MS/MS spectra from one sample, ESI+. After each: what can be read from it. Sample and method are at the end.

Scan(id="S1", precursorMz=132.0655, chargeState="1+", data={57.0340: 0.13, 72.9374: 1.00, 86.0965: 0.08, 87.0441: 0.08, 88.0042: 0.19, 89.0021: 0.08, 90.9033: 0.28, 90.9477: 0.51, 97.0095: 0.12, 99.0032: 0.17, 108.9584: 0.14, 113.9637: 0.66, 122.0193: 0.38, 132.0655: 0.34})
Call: Ion formula probably C5H10NO3+. Some main peaks are unassigned, so the spectrum may be mixed. Observed at 557 s.

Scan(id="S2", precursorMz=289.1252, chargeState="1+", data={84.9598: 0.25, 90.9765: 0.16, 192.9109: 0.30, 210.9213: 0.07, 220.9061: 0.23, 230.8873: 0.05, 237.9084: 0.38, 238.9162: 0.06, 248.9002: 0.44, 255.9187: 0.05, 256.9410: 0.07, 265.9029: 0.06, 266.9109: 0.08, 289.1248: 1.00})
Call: Reads as inorganic or metal-containing ion. Estimated probability 0.80. Observed at 558 s.

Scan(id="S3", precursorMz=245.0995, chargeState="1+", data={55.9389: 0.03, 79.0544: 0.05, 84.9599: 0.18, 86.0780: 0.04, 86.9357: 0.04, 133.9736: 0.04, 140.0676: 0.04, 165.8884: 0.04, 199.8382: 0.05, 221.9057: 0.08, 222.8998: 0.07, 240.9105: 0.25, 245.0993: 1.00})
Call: Reads as inorganic or metal-containing ion. This scan alone may not settle the call. Estimated probability 0.78. Observed at 559 s.

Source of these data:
Source given for the study: environmental samples
Acquired on: Q Exactive
Preparation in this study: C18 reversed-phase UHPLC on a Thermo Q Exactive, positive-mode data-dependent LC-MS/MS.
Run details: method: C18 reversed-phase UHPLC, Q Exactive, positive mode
Project: EMP 500 Metabolomics
Accession: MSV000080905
